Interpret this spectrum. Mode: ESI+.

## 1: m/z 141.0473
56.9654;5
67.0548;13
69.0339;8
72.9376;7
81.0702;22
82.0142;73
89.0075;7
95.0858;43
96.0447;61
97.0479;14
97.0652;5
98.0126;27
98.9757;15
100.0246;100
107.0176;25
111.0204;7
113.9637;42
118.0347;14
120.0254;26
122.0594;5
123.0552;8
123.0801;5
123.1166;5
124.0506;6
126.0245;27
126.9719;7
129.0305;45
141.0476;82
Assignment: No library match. No confident formula. Small ions: 81.0702 C6H9+, 67.0548 C5H7+. It comes off at 86 s.

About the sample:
Listed for the study as a whole: Bacteria, Fungi
MS platform: Q Exactive Plus
Study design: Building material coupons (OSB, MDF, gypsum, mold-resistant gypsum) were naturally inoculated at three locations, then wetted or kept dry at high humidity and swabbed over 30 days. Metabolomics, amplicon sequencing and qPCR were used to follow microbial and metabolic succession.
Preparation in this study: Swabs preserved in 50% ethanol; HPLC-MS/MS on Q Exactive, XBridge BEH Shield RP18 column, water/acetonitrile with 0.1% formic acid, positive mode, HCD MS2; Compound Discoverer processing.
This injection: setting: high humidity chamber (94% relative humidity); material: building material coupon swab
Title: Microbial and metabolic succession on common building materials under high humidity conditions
